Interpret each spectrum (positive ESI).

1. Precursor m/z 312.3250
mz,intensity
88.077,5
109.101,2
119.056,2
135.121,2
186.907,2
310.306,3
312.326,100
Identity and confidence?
Ion formula probably C20H42NO+. RT 8.1 min.

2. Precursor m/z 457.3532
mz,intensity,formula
89.062,6,
109.104,7,
133.084,5,
135.119,6,
146.089,5,
174.136,5,
178.947,5,
191.089,6,
202.164,6,
207.151,7,
249.263,5,
290.291,7,
309.274,6,
311.293,88,C20H39O2+ loss of C6H10O4
312.298,25,
411.254,6,
455.338,18,
457.350,100,precursor
Annotation?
Ion formula probably C26H49O6+. This scan alone may not settle the call. RT 8.1 min.

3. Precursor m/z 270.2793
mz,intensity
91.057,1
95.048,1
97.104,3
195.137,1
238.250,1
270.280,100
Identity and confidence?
Ion formula probably C17H36NO+. This scan alone may not settle the call. RT 8.1 min.

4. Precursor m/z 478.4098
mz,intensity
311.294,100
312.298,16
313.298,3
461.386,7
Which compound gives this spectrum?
Ion formula C26H56NO6+; adduct and structure open. Much of the strong signal is not assigned to this ion. RT 8.1 min.

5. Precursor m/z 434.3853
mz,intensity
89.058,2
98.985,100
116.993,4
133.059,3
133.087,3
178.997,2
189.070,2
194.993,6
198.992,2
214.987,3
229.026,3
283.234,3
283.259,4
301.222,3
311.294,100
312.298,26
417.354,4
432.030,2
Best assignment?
Ion formula C24H52NO5+; adduct and structure open. Much of the strong signal is not assigned to this ion. RT 8.2 min.

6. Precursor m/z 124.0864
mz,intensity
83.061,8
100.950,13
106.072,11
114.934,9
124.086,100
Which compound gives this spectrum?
Ion formula probably C6H10N3+. This scan alone may not settle the call. RT 8.3 min.

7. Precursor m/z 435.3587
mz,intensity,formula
98.984,100,H4O4P+
116.994,12,
213.161,2,
433.295,4,
Which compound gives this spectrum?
[M+H]+ of C24H51O4P; best candidate, uncertain: Tris(2-ethylhexyl)phosphate, CCCCC(CC)COP(=O)(OCC(CC)CCCC)OCC(CC)CCCC. Likely class: Organic phosphoric acids and derivatives. RT 8.3 min.
Chance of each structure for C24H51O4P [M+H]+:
- Tris(2-ethylhexyl)phosphate, CCCCC(CC)COP(=O)(OCC(CC)CCCC)OCC(CC)CCCC, p=67%
- dodecyl dihexyl phosphate, CCCCCCCCCCCCOP(=O)(OCCCCCC)OCCCCCC, p=5%
- not listed, p=28%

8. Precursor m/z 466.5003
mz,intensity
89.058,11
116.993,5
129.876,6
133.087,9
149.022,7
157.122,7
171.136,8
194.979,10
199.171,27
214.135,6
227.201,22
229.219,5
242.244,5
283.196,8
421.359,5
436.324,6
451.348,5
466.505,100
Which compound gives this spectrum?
Fragments with one fitting formula: 157.122 C9H17O2+. RT 8.3 min.

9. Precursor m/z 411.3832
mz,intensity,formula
79.942,2,
81.073,6,
95.086,4,C7H11+
97.102,3,
109.076,3,
109.101,100,C8H13+
110.105,4,
127.113,19,
128.114,5,
133.080,3,
154.166,2,
267.272,6,
270.277,2,
348.383,2,
393.369,10,C26H49O2+ loss of H2O
Annotation?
Ion formula C26H51O3+; adduct and structure open. This scan alone may not settle the call. RT 8.4 min.
Chance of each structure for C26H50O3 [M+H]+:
- 4-(oxolan-2-yl)butan-2-yl octadecanoate, CCCCCCCCCCCCCCCCCC(=O)OC(C)CCC1CCCO1, p=12%
- not listed, p=88%

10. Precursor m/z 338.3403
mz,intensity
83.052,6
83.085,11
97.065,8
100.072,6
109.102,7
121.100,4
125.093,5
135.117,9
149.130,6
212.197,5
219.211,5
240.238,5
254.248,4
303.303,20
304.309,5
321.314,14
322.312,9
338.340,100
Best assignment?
Likely the lipid FA 22:1 amide (C22H43NO, [M+H]+). RT 8.4 min.

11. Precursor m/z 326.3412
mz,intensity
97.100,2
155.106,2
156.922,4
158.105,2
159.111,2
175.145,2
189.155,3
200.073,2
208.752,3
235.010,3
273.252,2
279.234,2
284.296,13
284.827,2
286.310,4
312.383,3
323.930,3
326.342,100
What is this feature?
Ion formula probably C21H44NO+. RT 8.4 min.

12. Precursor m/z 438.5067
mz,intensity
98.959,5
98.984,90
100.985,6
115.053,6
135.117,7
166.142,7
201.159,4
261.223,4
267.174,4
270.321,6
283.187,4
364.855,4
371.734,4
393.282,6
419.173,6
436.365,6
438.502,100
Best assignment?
Reads as inorganic or metal-containing ion. RT 8.4 min.

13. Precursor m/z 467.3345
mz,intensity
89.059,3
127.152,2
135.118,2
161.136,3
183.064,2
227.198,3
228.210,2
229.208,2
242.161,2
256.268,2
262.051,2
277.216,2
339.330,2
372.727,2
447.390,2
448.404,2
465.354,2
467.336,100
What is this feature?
Ion formula probably C27H47O6+. This scan alone may not settle the call. RT 8.5 min.

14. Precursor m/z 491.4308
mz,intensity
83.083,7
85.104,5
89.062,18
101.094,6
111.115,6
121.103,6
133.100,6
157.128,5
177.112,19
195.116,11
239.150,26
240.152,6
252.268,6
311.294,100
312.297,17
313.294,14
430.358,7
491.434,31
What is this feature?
Ion formula C28H59O6+; adduct and structure open. This scan alone may not settle the call. Much of the strong signal is not assigned to this ion. RT 8.5 min.

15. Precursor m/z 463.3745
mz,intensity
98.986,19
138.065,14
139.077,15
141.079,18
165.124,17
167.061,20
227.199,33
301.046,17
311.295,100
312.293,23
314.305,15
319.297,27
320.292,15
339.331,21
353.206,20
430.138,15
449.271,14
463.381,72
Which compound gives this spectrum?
Formula candidates: C24H51N2O6+ 0.16. RT 8.5 min.

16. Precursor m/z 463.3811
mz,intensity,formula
89.060,17,
126.004,9,
137.130,18,
195.124,6,
224.064,9,
227.205,14,
233.151,10,
245.194,7,
281.044,7,
283.166,8,
283.184,9,
311.293,100,C20H39O2+ loss of C9H12O2
312.300,52,
313.298,6,
319.301,10,
447.410,16,
460.390,7,
463.376,28,precursor
Best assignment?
Ion formula probably C29H51O4+. This scan alone may not settle the call. RT 8.5 min.
Chance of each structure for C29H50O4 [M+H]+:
- 2-hexyl-3-hydroxy-5-phenylmethoxyhexadecanoic acid, CCCCCCCCCCCC(CC(O)C(CCCCCC)C(=O)O)OCc1ccccc1, p=15%
- not listed, p=85%

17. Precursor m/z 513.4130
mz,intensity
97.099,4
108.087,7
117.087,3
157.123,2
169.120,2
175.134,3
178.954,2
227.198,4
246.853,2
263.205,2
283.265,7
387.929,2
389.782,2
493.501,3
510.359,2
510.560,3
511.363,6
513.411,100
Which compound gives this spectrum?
Ion formula probably C28H58NaO6+. Another ion of the same compound would help confirm this. RT 8.5 min.

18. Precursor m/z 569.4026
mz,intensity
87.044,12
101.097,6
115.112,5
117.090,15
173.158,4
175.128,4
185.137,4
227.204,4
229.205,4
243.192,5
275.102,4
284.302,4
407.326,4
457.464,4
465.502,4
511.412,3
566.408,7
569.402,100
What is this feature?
Ion formula probably C30H58NaO8+. This scan alone may not settle the call. RT 8.5 min.

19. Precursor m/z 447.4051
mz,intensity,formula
85.103,10,
89.059,73,
99.122,9,
107.067,9,
117.075,9,
133.085,69,
165.089,10,
177.112,13,
178.117,11,
188.149,10,
195.122,28,C8H19O5+
196.128,26,
197.226,13,C14H29+
341.341,11,C22H45O2+ loss of C4H10O3
414.294,9,
445.200,9,
445.235,26,
447.404,100,precursor
Best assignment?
Ion formula probably C26H55O5+. RT 8.5 min.
Chance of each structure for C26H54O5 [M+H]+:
- 2-[2-[2-(2-octadecoxyethoxy)ethoxy]ethoxy]ethanol, CCCCCCCCCCCCCCCCCCOCCOCCOCCOCCO, p=37%
- not listed, p=63%

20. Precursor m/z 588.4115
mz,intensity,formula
81.070,5,C6H9+
87.046,8,
89.059,6,
99.078,4,
117.090,14,C6H13O2+
131.069,5,
183.178,5,
200.170,5,
227.201,100,C14H27O2+
228.206,10,
233.171,5,
255.234,6,
311.299,4,
312.300,5,
558.007,9,
585.438,46,
586.055,7,
586.436,17,
What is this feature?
Ion formula probably C31H58NO9+. This scan alone may not settle the call. RT 8.6 min.

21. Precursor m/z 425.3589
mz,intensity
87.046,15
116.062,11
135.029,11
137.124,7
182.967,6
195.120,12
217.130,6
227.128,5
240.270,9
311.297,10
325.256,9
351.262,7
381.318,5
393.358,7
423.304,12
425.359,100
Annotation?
Ion formula probably C24H50NaO4+. Another ion of the same compound would help confirm this. RT 8.6 min.

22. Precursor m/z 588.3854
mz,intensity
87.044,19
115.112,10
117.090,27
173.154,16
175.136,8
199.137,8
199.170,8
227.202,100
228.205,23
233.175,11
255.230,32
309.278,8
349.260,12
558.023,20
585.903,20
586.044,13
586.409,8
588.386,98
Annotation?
Fragments with one fitting formula: 115.112 C7H15O+, 87.044 C4H7O2+. RT 8.6 min.

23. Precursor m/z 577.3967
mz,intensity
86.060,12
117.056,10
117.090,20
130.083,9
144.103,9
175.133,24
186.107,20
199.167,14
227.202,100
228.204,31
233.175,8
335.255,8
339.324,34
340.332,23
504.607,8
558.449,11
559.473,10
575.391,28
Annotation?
Ion formula probably C30H57O10+. This scan alone may not settle the call. RT 8.6 min.

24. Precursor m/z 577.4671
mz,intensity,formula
86.063,3,
89.058,6,
115.073,4,
117.054,4,
117.091,12,C6H13O2+
144.102,4,
175.136,7,
177.112,3,
217.182,3,
227.199,10,C14H27O2+
233.173,5,C12H25O4+
283.189,3,
339.269,4,
339.326,100,C22H43O2+
340.326,41,
341.331,4,
407.297,4,C21H43O7+ loss of C11H22O
575.395,5,
Annotation?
Likely formula C32H64O8 ([M+H]+, ion C32H65O8+). RT 8.6 min.
Chance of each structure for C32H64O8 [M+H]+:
- CCCCCCCCCCCCCCCCCC(=O)OCCCCOCCOCCOCCOCCOCCO, p=11%
- CCCCCCCCCCCCCCCCCCCC(=O)OCCOCCOCCOCCOCCOCCO (in silico), p=10%
- not listed, p=79%

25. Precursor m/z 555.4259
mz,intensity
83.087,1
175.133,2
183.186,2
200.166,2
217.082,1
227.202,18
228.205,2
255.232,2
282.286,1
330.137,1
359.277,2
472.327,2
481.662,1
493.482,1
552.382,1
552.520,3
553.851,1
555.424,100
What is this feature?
Ion formula probably C30H60NaO7+. This scan alone may not settle the call. RT 8.7 min.

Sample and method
Organism or sample type: Homo sapiens
Mass spectrometer: maXis
Preparation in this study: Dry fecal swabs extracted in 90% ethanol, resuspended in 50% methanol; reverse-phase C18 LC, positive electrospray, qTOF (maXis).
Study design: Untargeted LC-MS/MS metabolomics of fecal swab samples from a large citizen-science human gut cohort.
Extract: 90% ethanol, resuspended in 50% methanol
Clinical group: unhealthy (not otherwise specified)
Material: feces
Project: AmericanGut3K dataset
